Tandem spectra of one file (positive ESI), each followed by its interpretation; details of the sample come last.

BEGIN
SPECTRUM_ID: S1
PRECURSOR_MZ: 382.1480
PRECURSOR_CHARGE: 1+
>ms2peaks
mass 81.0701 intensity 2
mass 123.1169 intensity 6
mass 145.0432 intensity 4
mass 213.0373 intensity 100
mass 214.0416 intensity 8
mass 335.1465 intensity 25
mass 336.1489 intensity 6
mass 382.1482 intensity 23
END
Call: Best ion formula, uncertain: C16H25NNaO8+. RT 3.7 min.
Peak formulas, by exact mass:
- 382.1482 = C16H25NNaO8+ (precursor)
- 213.0373 = C7H10NaO6+
- 123.1169 = C9H15+

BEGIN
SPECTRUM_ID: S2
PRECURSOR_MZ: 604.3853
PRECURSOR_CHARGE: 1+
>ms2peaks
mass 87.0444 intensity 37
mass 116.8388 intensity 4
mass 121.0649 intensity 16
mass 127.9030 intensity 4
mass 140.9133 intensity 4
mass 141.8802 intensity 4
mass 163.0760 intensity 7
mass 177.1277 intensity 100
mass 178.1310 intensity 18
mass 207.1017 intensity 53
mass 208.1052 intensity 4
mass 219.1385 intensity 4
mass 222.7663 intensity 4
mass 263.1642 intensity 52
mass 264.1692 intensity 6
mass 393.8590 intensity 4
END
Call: Likely Cc1cc(CCC(=O)OCCOCCOCCOC(=O)CCc2cc(C)c(O)c(C(C)(C)C)c2)cc(C(C)(C)C)c1O (C34H50O8, [M+NH4]+). RT 3.5 min.
Peak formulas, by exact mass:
- 263.1642 = C16H23O3+ (piece *CCOC(=O)CCc1cc(C)c(O)c(C(C)(C)C)c1)
- 219.1385 = C14H19O2+ (piece *C(=O)CCc1cc(C)c(O)c(C(C)(C)C)c1)
- 207.1017 = C12H15O3+
- 177.1277 = C12H17O+ (piece *Cc1cc(C)c(O)c(C(C)(C)C)c1)
- 163.0760 = C10H11O2+
- 121.0649 = C8H9O+
- 87.0444 = C4H7O2+
Structure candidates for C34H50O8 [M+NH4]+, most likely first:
- Cc1cc(CCC(=O)OCCOCCOCCOC(=O)CCc2cc(C)c(O)c(C(C)(C)C)c2)cc(C(C)(C)C)c1O 85%
- something else 15%

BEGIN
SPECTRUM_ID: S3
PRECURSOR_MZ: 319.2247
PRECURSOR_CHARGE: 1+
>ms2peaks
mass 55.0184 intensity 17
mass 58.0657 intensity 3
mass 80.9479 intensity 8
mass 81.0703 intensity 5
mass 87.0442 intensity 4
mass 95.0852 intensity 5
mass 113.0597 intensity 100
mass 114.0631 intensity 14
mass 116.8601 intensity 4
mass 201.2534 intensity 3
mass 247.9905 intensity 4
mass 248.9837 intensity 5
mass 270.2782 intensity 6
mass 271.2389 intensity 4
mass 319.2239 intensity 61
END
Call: Tentative formulas, best first: C15H31N2O5+ (score 0.08, explains 59%). Fragments with one fitting formula: 81.0703 C6H9+, 55.0184 C3H3O+. RT 3.7 min.

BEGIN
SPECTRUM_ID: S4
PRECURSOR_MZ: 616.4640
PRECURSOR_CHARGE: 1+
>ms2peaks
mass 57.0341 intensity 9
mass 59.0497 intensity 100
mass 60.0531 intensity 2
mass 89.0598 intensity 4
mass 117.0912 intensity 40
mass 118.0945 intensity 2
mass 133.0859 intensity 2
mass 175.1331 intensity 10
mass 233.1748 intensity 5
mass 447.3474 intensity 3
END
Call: Likely PPG (10), CC(O)COC(C)COC(C)COC(C)COC(C)COC(C)COC(C)COC(C)COC(C)COC(C)CO (C30H62O11, [M+NH4]+). Class: Organooxygen compounds. RT 3.5 min.
Peak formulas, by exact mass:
- 233.1748 = C12H25O4+
- 175.1331 = C9H19O3+
- 117.0912 = C6H13O2+
- 89.0598 = C4H9O2+ (piece *COC(C)CO)
- 59.0497 = C3H7O+
- 57.0341 = C3H5O+
Structure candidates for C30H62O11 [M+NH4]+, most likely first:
- PPG (10), CC(O)COC(C)COC(C)COC(C)COC(C)COC(C)COC(C)COC(C)COC(C)COC(C)CO 81%
- CC(O)COC(C)COC(C)COC(C)COC(C)COCC(C)OCC(C)OCC(C)OCC(C)OCC(C)O 6%
- something else 13%

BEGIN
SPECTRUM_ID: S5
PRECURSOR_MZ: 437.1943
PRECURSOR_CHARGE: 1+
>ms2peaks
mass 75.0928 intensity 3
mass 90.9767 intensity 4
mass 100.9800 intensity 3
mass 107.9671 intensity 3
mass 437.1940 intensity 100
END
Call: Best ion formula, uncertain: C24H30NaO6+. This scan alone may not settle the call. RT 3.8 min.

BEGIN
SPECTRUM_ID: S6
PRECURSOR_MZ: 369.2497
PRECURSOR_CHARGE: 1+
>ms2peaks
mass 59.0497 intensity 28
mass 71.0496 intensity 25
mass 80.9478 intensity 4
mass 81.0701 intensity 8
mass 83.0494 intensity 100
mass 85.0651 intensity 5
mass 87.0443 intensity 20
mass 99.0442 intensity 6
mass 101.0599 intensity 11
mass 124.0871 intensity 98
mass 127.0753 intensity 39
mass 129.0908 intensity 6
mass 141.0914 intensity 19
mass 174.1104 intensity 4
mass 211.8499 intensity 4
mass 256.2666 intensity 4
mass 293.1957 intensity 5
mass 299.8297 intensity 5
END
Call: Tentative formulas, best first: C18H33N4O4+ (score 0.52, explains 80%). If right, neutral C18H32N4O4, [M+H]+. If C18H33N4O4+: assigned ions: 141.0914 C8H13O2+, 129.0908 C7H13O2+, 127.0753 C7H11O2+, 124.0871 C6H10N3+, 101.0599 C5H9O2+, 99.0442 C5H7O2+, 87.0443 C4H7O2+, 85.0651 C5H9O+, 83.0494 C5H7O+, 81.0701 C6H9+, 71.0496 C4H7O+, 59.0497 C3H7O+. RT 3.5 min.

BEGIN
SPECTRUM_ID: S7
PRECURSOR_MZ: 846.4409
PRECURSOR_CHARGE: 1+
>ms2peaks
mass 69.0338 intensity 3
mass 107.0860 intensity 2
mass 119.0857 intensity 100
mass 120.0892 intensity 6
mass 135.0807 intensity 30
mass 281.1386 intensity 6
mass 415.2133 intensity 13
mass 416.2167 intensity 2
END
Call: Fragments with one fitting formula: 135.0807 C9H11O+, 119.0857 C9H11+. RT 3.6 min.

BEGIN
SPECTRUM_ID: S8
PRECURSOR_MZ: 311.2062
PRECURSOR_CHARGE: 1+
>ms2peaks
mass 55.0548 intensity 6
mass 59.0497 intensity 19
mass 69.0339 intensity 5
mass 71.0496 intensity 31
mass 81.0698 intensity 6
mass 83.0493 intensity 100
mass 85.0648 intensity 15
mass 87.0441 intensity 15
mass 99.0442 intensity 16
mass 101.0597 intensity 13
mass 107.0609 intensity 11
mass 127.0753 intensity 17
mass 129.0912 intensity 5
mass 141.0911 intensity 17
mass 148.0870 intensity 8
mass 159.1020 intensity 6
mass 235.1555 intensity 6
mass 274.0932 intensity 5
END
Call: Best ion formula, uncertain: C14H31O7+. RT 3.7 min.
Peak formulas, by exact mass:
- 235.1555 = C11H23O5+ loss of C3H8O2
- 159.1020 = C8H15O3+
- 141.0911 = C8H13O2+
- 129.0912 = C7H13O2+
- 127.0753 = C7H11O2+
- 101.0597 = C5H9O2+
- 99.0442 = C5H7O2+
- 87.0441 = C4H7O2+
- 85.0648 = C5H9O+
- 83.0493 = C5H7O+
- 81.0698 = C6H9+
- 71.0496 = C4H7O+
- 69.0339 = C4H5O+
- 59.0497 = C3H7O+
- 55.0548 = C4H7+
Structure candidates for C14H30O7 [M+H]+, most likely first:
- CC(O)COCC(CO)(COCC(C)O)COCC(C)O 15%
- something else 85%

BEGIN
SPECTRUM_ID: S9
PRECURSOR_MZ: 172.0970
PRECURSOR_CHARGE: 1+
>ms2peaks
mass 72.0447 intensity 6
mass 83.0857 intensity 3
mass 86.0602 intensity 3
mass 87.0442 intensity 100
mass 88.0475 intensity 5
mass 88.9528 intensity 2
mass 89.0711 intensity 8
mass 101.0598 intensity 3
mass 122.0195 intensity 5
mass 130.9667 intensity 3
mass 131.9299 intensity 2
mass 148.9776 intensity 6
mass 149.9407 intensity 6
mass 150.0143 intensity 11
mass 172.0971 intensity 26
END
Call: Best ion formula, uncertain: C8H14NO3+. RT 3.5 min.
Peak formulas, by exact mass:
- 172.0971 = C8H14NO3+ (precursor)
- 87.0442 = C4H7O2+ loss of C4H7NO
- 72.0447 = C3H6NO+

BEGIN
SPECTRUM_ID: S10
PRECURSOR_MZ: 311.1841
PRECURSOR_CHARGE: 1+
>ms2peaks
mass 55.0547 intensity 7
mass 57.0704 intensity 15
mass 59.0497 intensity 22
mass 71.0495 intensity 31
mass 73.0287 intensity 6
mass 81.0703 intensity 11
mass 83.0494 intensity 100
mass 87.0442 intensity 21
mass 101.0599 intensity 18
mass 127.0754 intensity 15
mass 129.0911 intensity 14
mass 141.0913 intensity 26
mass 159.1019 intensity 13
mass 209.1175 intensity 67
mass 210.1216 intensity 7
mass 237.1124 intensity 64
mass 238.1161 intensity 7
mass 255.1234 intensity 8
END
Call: C17H27O5+; most likely C17H26O5 as [M+H]+. No structure assigned. This scan alone may not settle the call. RT 3.4 min.
Peak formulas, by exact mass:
- 255.1234 = C13H19O5+ loss of C4H8
- 237.1124 = C13H17O4+ loss of C4H10O
- 209.1175 = C12H17O3+
- 159.1019 = C8H15O3+
- 141.0913 = C8H13O2+
- 129.0911 = C7H13O2+
- 127.0754 = C7H11O2+
- 101.0599 = C5H9O2+
- 87.0442 = C4H7O2+
- 83.0494 = C5H7O+
- 81.0703 = C6H9+
- 73.0287 = C3H5O2+
- 71.0495 = C4H7O+
- 59.0497 = C3H7O+
- 57.0704 = C4H9+
- 55.0547 = C4H7+

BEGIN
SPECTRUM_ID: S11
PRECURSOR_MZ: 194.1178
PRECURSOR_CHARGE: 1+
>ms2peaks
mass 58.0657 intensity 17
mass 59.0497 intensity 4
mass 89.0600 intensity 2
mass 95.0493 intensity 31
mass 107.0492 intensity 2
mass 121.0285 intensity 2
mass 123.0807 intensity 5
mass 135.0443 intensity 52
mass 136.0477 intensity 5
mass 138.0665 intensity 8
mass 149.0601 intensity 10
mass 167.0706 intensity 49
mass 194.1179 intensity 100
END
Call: C11H16NO2+; most likely C11H15NO2 as [M+H]+. No structure assigned. RT 3.7 min.
Peak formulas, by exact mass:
- 194.1179 = C11H16NO2+ (precursor)
- 149.0601 = C9H9O2+ loss of C2H7N
- 135.0443 = C8H7O2+ loss of C3H9N
- 123.0807 = C8H11O+ loss of C3H5NO
- 121.0285 = C7H5O2+ loss of C4H11N
- 95.0493 = C6H7O+ loss of C5H9NO
- 59.0497 = C3H7O+
- 58.0657 = C3H8N+

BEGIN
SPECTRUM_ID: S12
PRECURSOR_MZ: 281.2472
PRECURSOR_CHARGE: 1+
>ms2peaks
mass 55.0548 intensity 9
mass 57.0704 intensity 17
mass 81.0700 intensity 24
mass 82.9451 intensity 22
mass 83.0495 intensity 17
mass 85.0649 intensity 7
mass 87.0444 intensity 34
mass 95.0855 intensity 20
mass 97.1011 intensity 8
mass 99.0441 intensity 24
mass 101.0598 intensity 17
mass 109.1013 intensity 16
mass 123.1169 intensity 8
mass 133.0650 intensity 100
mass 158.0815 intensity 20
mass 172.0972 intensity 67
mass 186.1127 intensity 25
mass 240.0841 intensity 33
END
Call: Best ion formula, uncertain: C18H33O2+. This scan alone may not settle the call. RT 3.8 min.

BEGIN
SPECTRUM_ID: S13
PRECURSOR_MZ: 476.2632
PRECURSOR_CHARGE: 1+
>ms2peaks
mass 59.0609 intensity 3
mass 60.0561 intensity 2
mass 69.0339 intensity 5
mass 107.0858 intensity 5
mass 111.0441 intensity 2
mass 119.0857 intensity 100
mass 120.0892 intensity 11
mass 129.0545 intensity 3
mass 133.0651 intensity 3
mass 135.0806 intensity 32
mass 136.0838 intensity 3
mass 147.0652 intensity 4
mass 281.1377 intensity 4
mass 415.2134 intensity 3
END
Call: Best ion formula, uncertain: C26H38NO7+. This scan alone may not settle the call. RT 3.6 min.
Peak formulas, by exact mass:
- 135.0806 = C9H11O+
- 119.0857 = C9H11+
- 107.0858 = C8H11+
- 69.0339 = C4H5O+

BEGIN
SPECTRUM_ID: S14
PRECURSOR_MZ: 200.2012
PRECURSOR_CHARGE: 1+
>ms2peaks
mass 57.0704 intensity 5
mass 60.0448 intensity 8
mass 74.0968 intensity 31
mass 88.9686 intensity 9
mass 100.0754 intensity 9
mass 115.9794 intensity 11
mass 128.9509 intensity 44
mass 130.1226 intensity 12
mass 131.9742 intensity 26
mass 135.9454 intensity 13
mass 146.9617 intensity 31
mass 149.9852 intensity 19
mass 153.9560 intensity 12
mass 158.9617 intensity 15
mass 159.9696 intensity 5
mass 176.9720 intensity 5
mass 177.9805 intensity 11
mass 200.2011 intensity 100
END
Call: Ion formula C12H26NO+; adduct and structure open. This scan alone may not settle the call. Much of the strong signal is not assigned to this ion. RT 3.8 min.

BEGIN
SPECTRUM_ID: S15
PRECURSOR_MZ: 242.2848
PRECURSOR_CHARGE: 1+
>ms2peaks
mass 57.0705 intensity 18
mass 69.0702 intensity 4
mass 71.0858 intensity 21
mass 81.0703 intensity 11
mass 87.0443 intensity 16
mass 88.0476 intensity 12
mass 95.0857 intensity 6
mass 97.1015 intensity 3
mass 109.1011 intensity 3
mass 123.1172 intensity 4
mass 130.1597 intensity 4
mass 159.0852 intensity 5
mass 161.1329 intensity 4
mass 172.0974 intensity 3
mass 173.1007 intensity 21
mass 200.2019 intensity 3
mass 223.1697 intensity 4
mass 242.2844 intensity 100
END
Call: Best ion formula, uncertain: C16H36N+. RT 3.7 min.

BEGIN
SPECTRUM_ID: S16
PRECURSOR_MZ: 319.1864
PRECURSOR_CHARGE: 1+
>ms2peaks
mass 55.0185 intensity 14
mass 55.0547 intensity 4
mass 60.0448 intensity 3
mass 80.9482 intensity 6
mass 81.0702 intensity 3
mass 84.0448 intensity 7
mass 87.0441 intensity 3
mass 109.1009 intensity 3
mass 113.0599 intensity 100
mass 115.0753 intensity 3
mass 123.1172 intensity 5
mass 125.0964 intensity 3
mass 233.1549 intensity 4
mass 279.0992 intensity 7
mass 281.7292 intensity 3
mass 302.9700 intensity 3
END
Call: Best ion formula, uncertain: C14H27N2O6+. This ion alone may not settle the call. RT 3.7 min.
Peak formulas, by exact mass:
- 123.1172 = C9H15+
- 113.0599 = C6H9O2+
- 84.0448 = C4H6NO+
- 55.0185 = C3H3O+

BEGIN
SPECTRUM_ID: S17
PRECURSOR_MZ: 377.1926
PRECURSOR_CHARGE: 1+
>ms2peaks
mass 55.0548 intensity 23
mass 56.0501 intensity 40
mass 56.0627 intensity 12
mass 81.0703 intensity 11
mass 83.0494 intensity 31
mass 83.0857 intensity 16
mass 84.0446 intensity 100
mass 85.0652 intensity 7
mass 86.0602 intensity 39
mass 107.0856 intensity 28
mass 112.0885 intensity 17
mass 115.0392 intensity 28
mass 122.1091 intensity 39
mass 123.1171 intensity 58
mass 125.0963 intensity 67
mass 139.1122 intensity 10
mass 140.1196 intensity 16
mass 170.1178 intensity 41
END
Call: Tentative formulas, best first: C16H29N2O8+ (score 0.32, explains 100%). Fragments with one fitting formula: 139.1122 C9H15O+, 125.0963 C8H13O+, 123.1171 C9H15+, 115.0392 C5H7O3+, 107.0856 C8H11+, 86.0602 C4H8NO+, 85.0652 C5H9O+, 84.0446 C4H6NO+, 83.0857 C6H11+, 83.0494 C5H7O+, 81.0703 C6H9+, 56.0501 C3H6N+, 55.0548 C4H7+. Possible markers: 84.0446 (glutamate or glutamine fragment). RT 3.7 min.

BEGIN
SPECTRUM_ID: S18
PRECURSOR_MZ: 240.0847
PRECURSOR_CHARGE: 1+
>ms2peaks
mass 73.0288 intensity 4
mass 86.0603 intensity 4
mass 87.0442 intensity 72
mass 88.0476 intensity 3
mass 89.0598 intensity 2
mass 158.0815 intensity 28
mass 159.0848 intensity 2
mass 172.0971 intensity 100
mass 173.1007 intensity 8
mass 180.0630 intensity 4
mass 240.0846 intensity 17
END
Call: C9H15NNaO5+; most likely C9H15NO5 as [M+Na]+. No structure assigned. This ion alone may not settle the call. RT 3.8 min.
Peak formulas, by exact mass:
- 240.0846 = C9H15NNaO5+ (precursor)
- 172.0971 = C8H14NO3+ loss of CHNaO2
- 158.0815 = C7H12NO3+ loss of C2H3NaO2
- 87.0442 = C4H7O2+
- 86.0603 = C4H8NO+
- 73.0288 = C3H5O2+

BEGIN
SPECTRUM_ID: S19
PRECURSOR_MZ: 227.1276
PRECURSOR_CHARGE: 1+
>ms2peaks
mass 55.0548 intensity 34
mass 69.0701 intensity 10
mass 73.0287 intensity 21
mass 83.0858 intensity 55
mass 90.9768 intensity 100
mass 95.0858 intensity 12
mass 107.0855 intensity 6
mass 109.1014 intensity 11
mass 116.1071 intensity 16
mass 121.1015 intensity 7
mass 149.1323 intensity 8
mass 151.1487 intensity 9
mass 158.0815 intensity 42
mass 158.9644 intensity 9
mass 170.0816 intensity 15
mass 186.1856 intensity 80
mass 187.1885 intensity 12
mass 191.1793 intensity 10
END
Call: Ion formula C12H19O4+; adduct and structure open. This scan alone may not settle the call. Much of the strong signal is not assigned to this ion. RT 3.7 min.

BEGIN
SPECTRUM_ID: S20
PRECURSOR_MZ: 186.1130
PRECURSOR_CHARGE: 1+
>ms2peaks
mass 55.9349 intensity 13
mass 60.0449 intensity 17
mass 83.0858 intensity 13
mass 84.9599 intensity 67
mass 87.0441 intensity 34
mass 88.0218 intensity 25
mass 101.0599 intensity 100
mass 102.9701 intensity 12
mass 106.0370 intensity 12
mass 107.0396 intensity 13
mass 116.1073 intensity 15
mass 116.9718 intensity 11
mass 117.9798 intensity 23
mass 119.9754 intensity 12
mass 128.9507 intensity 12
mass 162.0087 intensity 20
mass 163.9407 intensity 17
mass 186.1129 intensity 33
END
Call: Best ion formula, uncertain: C9H16NO3+. This scan alone may not settle the call. RT 3.6 min.

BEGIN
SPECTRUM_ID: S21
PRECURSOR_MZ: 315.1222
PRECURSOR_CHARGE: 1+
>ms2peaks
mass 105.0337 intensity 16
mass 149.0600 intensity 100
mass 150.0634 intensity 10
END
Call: Likely Diethylene glycol dibenzoate, O=C(OCCOCCOC(=O)c1ccccc1)c1ccccc1 (C18H18O5, [M+H]+). RT 3.8 min.
Peak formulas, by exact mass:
- 149.0600 = C9H9O2+ (piece *CCOC(=O)c1ccccc1)
- 105.0337 = C7H5O+ benzoyl
Structure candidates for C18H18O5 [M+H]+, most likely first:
- Diethylene glycol dibenzoate, O=C(OCCOCCOC(=O)c1ccccc1)c1ccccc1 84%
- something else 16%

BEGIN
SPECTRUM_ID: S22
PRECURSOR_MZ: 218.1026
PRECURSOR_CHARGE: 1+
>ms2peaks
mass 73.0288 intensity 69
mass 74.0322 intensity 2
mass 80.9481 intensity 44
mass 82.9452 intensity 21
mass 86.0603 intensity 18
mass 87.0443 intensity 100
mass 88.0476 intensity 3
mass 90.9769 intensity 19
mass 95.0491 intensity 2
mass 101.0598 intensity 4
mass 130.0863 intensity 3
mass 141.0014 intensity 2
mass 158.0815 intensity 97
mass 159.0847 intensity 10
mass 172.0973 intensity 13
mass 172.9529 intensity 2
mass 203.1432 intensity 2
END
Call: C9H16NO5+; most likely C9H15NO5 as [M+H]+. No structure assigned. RT 3.7 min.
Peak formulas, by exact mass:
- 172.0973 = C8H14NO3+ loss of CH2O2
- 158.0815 = C7H12NO3+ loss of C2H4O2
- 87.0443 = C4H7O2+
- 86.0603 = C4H8NO+
- 73.0288 = C3H5O2+

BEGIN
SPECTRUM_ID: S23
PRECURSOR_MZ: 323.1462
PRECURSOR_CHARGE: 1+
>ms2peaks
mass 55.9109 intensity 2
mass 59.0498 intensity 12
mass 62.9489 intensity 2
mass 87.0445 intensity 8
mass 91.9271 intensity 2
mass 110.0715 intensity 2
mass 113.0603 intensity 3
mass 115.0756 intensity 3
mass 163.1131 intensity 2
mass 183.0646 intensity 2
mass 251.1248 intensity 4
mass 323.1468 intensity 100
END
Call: Tentative formulas, best first: C13H19N6O4+ (score 0.20, explains 71%); C12H23N2O8+ (score 0.10, explains 64%). Fragments with one fitting formula: 115.0756 C6H11O2+, 113.0603 C6H9O2+, 110.0715 C5H8N3+, 87.0445 C4H7O2+, 59.0498 C3H7O+. Possible markers: 110.0715 (histidine immonium). RT 3.5 min.

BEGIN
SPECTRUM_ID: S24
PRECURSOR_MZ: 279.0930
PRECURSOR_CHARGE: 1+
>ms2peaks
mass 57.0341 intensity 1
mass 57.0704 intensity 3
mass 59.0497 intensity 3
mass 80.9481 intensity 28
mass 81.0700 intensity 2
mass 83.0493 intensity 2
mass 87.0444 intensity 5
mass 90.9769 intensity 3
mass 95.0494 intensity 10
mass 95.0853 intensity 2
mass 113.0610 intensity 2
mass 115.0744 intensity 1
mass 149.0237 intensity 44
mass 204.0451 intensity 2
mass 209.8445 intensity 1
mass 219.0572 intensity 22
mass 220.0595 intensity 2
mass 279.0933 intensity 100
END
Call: Ion formula C18H16OP+; adduct and structure open. RT 3.5 min.

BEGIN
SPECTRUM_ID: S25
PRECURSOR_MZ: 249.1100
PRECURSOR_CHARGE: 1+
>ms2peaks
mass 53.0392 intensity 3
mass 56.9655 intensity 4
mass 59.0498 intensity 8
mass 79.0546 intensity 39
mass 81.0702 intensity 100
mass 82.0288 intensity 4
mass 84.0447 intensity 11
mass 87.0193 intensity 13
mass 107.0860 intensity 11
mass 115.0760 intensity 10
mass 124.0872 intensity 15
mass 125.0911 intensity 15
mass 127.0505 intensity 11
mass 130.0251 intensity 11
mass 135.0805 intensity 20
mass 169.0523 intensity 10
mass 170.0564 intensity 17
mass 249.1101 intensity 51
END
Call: Best ion formula, uncertain: C12H18NaO4+. This scan alone may not settle the call. RT 3.6 min.
Peak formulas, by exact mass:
- 249.1101 = C12H18NaO4+ (precursor)
- 135.0805 = C9H11O+
- 115.0760 = C6H11O2+
- 107.0860 = C8H11+
- 81.0702 = C6H9+
- 79.0546 = C6H7+
- 59.0498 = C3H7O+

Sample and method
Acquired on: Q Exactive
Sample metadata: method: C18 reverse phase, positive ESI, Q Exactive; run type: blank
Keywords: SEED, untargeted metabolomics, fecal
MassIVE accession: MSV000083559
